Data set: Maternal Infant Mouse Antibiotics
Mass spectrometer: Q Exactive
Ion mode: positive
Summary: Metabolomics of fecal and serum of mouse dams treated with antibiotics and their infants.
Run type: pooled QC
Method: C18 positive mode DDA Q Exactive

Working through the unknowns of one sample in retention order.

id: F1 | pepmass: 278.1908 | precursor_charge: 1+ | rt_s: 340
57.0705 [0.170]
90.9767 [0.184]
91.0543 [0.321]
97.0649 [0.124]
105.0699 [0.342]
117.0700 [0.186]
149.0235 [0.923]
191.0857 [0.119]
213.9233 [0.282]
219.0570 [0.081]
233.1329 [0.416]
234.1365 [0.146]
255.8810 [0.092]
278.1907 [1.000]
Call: Ion formula C20H24N+; adduct and structure open.

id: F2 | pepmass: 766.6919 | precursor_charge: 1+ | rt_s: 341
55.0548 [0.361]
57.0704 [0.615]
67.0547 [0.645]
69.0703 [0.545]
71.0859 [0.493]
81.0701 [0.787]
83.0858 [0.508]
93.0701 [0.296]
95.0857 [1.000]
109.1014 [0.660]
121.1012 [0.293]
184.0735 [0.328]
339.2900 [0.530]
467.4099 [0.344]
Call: Small ions: 121.1012 C9H13+, 109.1014 C8H13+, 95.0857 C7H11+, 93.0701 C7H9+, 83.0858 C6H11+, 81.0701 C6H9+, 71.0859 C5H11+, 69.0703 C5H9+, 67.0547 C5H7+, 57.0704 C4H9+. No formula scored well. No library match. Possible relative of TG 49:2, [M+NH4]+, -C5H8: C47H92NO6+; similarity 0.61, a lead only.

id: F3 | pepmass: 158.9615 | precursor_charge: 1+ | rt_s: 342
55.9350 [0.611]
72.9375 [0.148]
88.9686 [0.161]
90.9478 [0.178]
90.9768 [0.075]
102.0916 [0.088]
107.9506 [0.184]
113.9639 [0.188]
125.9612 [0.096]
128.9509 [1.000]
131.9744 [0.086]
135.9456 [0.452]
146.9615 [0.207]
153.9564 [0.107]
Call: Likely inorganic or metal-containing ion. (p = 0.80)

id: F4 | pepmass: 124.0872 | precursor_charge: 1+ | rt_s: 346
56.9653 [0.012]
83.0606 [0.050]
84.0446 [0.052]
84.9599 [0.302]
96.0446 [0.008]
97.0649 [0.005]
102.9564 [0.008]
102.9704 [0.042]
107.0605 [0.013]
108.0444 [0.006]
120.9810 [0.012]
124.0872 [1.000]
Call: Tentative composition C6H10N3+. May be an in-source fragment.

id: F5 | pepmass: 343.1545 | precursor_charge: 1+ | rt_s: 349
88.0759 [0.035]
89.0600 [0.013]
105.0337 [0.670] <C7H5O+>
106.0370 [0.073]
106.0864 [0.076]
133.0862 [0.016]
163.0756 [1.000] <C10H11O2+>
164.0790 [0.114]
191.1793 [0.011]
249.1309 [0.010]
Call: [M+H]+ of C20H22O5; best candidate, uncertain: Di(propylene glycol) dibenzoate, CC(COCC(C)OC(=O)c1ccccc1)OC(=O)c1ccccc1. (p = 0.61).
Structure candidates for C20H22O5 [M+H]+, most likely first: Di(propylene glycol) dibenzoate, CC(COCC(C)OC(=O)c1ccccc1)OC(=O)c1ccccc1, p=61% | 2-(2-benzoyloxypropoxy)propyl benzoate, CC(COC(=O)c1ccccc1)OCC(C)OC(=O)c1ccccc1, p=11% | 3-(3-benzoyloxypropoxy)propyl benzoate, O=C(OCCCOCCCOC(=O)c1ccccc1)c1ccccc1, p=10% | 2-(1-benzoyloxypropan-2-yloxy)propyl benzoate, CC(COC(=O)c1ccccc1)OC(C)COC(=O)c1ccccc1, p=9% | something else, p=9%

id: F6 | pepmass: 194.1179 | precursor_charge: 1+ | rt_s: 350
58.0657 [0.162] <C3H8N+>
83.9300 [0.053]
89.0598 [0.109]
93.0700 [0.056] <C7H9+>
125.9643 [0.074]
126.9722 [0.091]
131.9509 [0.107]
135.0442 [0.488] <C8H7O2+>
135.1170 [0.510] <C10H15+>
136.0477 [0.055]
136.1203 [0.076]
149.9619 [0.110]
172.9779 [0.100]
194.1178 [1.000] <C11H16NO2+ (precursor)>
Call: Likely formula C11H15NO2 ([M+H]+, ion C11H16NO2+). This scan alone may not settle the call. (p = 0.83)

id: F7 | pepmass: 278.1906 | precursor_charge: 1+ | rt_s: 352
57.0704 [0.069] <C4H9+>
90.9767 [0.107]
91.0543 [0.299] <C7H7+>
105.0700 [0.214] <C8H9+>
117.0699 [0.228] <C9H9+>
149.0236 [0.343]
155.0860 [0.071] <C12H11+>
191.0857 [0.114] <C15H11+>
205.1009 [0.063] <C16H13+>
213.9232 [0.082]
233.1325 [0.301] <C18H17+>
234.1361 [0.066]
255.8816 [0.076]
278.1908 [1.000] <C20H24N+ (precursor)>
Call: Ion formula C20H24N+; adduct and structure open. Class: Dibenzocycloheptenes. (p = 1.00)

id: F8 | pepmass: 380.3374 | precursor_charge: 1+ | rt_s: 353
57.0705 [0.119] <C4H9+>
64.0172 [0.047]
71.0859 [0.120] <C5H11+>
73.8889 [0.053]
85.1012 [0.097] <C6H13+>
89.0599 [1.000]
107.0705 [0.059] <C4H11O3+>
133.0861 [0.693]
134.0894 [0.049]
149.0235 [0.054]
151.0968 [0.059] <C6H15O4+>
177.1122 [0.149]
195.1228 [0.780] <C8H19O5+>
196.1263 [0.101]
Call: Tentatively 3,6,9,12-Tetraoxatetracosan-1-ol, CCCCCCCCCCCCOCCOCCOCCOCCO or a related isomer (C20H42O5, [M+NH4]+). (p = 0.69).
Structure candidates for C20H42O5 [M+NH4]+, most likely first: 3,6,9,12-Tetraoxatetracosan-1-ol, CCCCCCCCCCCCOCCOCCOCCOCCO, p=69% | 2-[2-[2-(2-dodecan-2-yloxyethoxy)ethoxy]ethoxy]ethanol, CCCCCCCCCCC(C)OCCOCCOCCOCCO, p=9% | 2-[2-[2-(2-dodecan-3-yloxyethoxy)ethoxy]ethoxy]ethanol, CCCCCCCCCC(CC)OCCOCCOCCOCCO, p=6% | something else, p=16%
